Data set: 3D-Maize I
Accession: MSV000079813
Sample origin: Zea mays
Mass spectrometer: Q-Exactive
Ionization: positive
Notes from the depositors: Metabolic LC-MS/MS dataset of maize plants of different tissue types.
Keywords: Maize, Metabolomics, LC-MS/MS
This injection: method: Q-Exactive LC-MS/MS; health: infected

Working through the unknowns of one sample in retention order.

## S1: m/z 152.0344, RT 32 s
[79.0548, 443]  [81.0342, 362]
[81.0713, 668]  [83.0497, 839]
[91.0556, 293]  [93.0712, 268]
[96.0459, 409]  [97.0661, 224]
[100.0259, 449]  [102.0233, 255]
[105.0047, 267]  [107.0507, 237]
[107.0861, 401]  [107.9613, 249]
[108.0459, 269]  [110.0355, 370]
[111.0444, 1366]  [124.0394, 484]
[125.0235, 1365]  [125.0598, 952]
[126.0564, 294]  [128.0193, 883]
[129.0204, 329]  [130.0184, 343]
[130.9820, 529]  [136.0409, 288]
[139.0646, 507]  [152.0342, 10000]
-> Best ion formula, uncertain: C7H6NO3+. This spectrum alone may not be enough to confirm it.

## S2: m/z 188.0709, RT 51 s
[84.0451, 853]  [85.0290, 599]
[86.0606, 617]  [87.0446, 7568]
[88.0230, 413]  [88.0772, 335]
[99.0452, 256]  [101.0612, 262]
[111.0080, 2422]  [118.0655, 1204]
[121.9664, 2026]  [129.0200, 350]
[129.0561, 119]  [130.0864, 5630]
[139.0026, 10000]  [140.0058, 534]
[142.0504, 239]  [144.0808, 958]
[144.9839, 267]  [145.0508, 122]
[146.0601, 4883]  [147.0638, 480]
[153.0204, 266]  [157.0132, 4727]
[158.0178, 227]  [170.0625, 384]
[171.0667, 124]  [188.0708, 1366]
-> Best ion formula, uncertain: C11H10NO2+. Possibly formed in the source. Much of the strong signal is not assigned to this ion.

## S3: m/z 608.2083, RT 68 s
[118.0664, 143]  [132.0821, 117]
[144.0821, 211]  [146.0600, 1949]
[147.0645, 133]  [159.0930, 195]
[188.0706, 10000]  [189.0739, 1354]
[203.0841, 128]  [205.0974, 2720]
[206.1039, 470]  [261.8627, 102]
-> Ranked ion formulas (unconfirmed): C27H34N3O13+ (94% of fragment height). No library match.

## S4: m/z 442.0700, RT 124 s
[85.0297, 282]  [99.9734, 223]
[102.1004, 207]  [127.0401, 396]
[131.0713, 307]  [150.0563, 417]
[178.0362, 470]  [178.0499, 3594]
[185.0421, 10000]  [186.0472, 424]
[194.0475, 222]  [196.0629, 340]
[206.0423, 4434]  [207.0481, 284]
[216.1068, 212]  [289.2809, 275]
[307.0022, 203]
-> Ranked ion formulas (unconfirmed): C20H16N3O7S+ (90% of fragment height). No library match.

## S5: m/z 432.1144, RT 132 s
[85.0290, 268]  [89.0602, 606][C4H9O2+]
[109.0288, 224]  [111.0444, 215]
[123.0443, 377]  [125.0599, 222]
[127.0391, 287]  [133.0861, 378]
[137.0472, 642]  [153.0546, 327]
[155.0703, 1318][C8H11O3+]  [165.0424, 249]
[166.0135, 229]  [166.0499, 5811][C8H8NO3+]
[167.0534, 316]  [173.0813, 272]
[179.0575, 634]  [180.0648, 266]
[181.0367, 815]  [194.0449, 1151][C9H8NO4+]
[195.0523, 562]  [196.0603, 2607][C9H10NO4+]
[197.0640, 335]  [208.0604, 946][C10H10NO4+]
[217.1061, 201]  [224.0553, 10000][C10H10NO5+]
[225.0587, 1320]  [226.0722, 442][C10H12NO5+]
-> Ion C17H22NO12+, likely [M+H]+ of C17H21NO12; structure open. Confidence 0.81.

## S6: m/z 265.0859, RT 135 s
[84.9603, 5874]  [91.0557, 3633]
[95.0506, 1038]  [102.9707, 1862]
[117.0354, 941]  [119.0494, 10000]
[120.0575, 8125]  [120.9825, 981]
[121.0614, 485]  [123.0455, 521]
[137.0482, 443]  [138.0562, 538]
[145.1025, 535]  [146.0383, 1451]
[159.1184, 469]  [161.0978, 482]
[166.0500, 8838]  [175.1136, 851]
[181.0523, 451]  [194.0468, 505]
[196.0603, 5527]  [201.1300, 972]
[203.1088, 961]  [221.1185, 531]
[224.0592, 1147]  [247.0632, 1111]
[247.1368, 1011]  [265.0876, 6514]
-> Ion formula C17H13O3+; adduct and structure open. A better scan would help confirm this.

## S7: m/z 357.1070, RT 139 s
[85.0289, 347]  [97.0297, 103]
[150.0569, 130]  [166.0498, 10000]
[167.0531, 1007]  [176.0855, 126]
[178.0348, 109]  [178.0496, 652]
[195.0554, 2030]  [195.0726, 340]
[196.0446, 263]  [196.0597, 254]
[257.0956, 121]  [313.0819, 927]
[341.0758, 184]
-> Precursor loses C6H10O5 to 195.0554. Ranked ion formulas (unconfirmed): C16H16F3N2O4+ (100% of fragment height). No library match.

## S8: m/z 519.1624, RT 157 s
[85.0294, 247]  [87.0451, 134]
[97.0298, 140]  [105.0709, 114]
[109.0294, 149]  [127.0403, 173]
[131.0505, 126]  [147.0450, 130]
[161.0611, 140]  [166.0524, 483]
[177.0573, 341]  [196.0618, 107]
[207.0678, 191]  [256.0877, 185]
[265.0872, 120]  [271.0798, 555][C7H15N2O9+]
[271.1075, 10000][C15H15N2O3+]  [272.1104, 1617]
[287.1467, 811]  [359.1681, 1400]
[433.1694, 103]  [449.2052, 366]
[461.2042, 266]  [475.1704, 1265][C23H27N2O9+]
[476.1823, 349]  [519.1607, 1609][precursor]
-> Ion C24H27N2O11+, likely [M+H]+ of C24H26N2O11; structure open. Confidence 0.85.

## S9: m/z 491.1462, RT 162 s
[81.0349, 228]  [85.0290, 548][C4H5O2+]
[95.0496, 392]  [97.0289, 351]
[99.0446, 241]  [105.0196, 215]
[109.0287, 681][C6H5O2+]  [120.0447, 273]
[122.0608, 235]  [123.0457, 410]
[125.0613, 231]  [127.0391, 909][C6H7O3+]
[137.0613, 278]  [138.0549, 309]
[145.0497, 287]  [149.0471, 437]
[155.1198, 213]  [159.0307, 219]
[165.0420, 355]  [166.0499, 10000][C8H8NO3+]
[167.0532, 910]  [194.0447, 2352][C9H8NO4+]
[195.0509, 563]  [196.0609, 522][C9H10NO4+]
[208.0604, 1379][C10H10NO4+]  [226.0707, 734][C10H12NO5+]
[265.0861, 423][C17H13O3+]  [447.3550, 214]
-> Ion C19H27N2O13+, likely [M+NH4]+ of C19H23NO13; structure open. Likely class: Organooxygen compounds. Confidence 0.90.
Candidates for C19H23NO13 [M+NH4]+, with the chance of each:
0.15 COc1ccc2c(c1)OC(OC1OC(COC(=O)CC(=O)O)C(O)C(O)C1O)C(=O)N2OC (in silico)
0.85 none of these

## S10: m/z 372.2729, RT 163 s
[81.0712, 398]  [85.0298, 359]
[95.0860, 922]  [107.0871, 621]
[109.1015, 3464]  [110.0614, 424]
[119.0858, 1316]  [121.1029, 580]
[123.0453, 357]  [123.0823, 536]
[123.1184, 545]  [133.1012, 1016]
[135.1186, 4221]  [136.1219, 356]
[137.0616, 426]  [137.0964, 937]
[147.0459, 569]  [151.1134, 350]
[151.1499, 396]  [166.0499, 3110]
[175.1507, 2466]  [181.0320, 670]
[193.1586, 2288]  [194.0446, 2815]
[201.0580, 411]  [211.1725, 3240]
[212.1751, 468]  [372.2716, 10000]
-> Ion formula C18H39NNaO5+; adduct and structure open. Another ion of the same compound would help confirm this.

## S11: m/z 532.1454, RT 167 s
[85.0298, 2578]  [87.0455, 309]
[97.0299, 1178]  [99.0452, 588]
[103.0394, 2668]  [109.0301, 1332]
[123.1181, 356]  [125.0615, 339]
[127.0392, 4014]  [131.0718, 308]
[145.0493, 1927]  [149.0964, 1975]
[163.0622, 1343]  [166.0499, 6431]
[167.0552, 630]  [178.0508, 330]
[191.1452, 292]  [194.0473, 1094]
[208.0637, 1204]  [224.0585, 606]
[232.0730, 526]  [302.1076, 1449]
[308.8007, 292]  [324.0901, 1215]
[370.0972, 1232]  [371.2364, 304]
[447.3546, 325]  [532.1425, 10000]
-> Low-mass fragments fit 123.1181 C9H15+, 103.0394 C4H7O3+, 99.0452 C5H7O2+. No confident formula. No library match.

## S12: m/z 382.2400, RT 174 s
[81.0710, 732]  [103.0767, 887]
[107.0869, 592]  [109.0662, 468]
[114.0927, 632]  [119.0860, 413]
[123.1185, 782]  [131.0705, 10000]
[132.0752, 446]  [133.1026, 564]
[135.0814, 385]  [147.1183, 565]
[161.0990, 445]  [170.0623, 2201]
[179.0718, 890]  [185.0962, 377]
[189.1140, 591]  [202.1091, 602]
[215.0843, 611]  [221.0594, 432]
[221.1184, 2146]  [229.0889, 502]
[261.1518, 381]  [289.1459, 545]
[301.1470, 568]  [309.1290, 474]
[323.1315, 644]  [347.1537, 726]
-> Low-mass fragments fit 147.1183 C11H15+, 133.1026 C10H13+, 114.0927 C6H12NO+, 107.0869 C8H11+, 103.0767 C5H11O2+, 81.0710 C6H9+. No confident formula. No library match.

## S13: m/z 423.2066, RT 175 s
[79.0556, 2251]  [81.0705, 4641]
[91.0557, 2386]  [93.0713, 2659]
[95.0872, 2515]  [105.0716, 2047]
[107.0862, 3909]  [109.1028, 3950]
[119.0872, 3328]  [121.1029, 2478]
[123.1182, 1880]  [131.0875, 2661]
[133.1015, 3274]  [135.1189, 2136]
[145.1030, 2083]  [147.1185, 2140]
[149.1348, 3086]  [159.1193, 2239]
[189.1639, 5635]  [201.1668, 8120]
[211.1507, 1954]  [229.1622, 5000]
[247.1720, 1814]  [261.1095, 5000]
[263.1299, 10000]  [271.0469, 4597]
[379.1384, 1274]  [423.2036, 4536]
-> Low-mass fragments fit 133.1015 C10H13+, 123.1182 C9H15+, 107.0862 C8H11+, 81.0705 C6H9+. No confident formula. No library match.

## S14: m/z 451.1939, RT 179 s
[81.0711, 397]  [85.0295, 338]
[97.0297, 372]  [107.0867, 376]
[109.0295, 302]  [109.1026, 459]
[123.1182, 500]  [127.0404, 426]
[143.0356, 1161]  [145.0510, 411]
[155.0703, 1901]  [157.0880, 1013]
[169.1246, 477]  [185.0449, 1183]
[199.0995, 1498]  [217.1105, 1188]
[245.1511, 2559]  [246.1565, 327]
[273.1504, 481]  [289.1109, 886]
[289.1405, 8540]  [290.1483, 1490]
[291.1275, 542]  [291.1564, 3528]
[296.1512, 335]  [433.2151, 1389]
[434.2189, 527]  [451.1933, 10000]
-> Precursor loses C6H10O5 to 289.1405. Low-mass fragments fit 123.1182 C9H15+, 109.1026 C8H13+. No confident formula. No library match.

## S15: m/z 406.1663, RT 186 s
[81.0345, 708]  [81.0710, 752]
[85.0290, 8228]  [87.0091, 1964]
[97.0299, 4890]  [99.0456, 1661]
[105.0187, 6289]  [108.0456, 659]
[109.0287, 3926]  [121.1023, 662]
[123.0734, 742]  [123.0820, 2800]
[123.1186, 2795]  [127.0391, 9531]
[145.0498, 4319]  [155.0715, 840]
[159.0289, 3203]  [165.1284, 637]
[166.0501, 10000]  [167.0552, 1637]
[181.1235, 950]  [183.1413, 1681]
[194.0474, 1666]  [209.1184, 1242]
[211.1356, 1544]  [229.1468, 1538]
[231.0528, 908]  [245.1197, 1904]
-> Low-mass fragments fit 165.1284 C11H17O+, 155.0715 C8H11O3+, 121.1023 C9H13+, 108.0456 C6H6NO+, 105.0187 C3H5O4+, 85.0290 C4H5O2+, 81.0710 C6H9+, 81.0345 C5H5O+. No confident formula. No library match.

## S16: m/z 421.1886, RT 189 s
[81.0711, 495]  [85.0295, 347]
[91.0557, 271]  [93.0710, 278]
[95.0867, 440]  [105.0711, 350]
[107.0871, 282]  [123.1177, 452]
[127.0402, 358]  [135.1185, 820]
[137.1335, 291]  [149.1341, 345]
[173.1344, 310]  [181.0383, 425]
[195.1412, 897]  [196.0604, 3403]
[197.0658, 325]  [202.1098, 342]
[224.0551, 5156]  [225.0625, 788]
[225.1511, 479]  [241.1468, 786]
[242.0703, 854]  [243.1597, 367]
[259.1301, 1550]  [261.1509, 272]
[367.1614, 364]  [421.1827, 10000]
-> Low-mass fragments fit 137.1335 C10H17+, 127.0402 C6H7O3+, 123.1177 C9H15+, 105.0711 C8H9+, 95.0867 C7H11+, 93.0710 C7H9+, 85.0295 C4H5O2+, 81.0711 C6H9+. Ranked ion formulas (unconfirmed): C21H30N2O5P+ (91% of fragment height). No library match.

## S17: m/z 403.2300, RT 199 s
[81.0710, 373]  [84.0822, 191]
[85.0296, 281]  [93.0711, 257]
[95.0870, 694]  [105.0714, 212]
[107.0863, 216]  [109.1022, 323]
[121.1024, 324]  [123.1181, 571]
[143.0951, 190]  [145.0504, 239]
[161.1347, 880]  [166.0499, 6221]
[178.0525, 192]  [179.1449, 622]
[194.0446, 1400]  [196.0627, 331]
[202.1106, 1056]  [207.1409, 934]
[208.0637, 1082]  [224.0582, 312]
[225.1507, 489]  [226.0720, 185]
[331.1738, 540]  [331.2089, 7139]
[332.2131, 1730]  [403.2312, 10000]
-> Low-mass fragments fit 123.1181 C9H15+, 81.0710 C6H9+. No confident formula. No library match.

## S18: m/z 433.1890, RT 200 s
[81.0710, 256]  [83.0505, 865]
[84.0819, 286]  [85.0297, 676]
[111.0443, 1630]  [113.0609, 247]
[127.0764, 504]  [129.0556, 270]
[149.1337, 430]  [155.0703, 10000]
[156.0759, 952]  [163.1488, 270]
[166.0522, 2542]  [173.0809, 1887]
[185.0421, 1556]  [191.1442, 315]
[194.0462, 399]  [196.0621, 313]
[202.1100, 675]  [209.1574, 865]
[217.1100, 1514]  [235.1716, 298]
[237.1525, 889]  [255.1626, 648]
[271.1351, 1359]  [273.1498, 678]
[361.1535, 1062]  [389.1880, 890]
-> Low-mass fragments fit 127.0764 C7H11O2+, 85.0297 C4H5O2+, 83.0505 C5H7O+. No confident formula. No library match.

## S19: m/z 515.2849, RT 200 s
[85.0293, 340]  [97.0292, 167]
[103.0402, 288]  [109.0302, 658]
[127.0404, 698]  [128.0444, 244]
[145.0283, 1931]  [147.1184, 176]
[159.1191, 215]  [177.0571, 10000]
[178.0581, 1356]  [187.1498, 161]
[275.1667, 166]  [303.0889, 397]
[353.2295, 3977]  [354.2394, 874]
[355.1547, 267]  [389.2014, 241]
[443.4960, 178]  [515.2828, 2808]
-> Ion C24H44NaO10+, likely [M+Na]+ of C24H44O10; structure open. Much of the strong signal is not assigned to this ion.
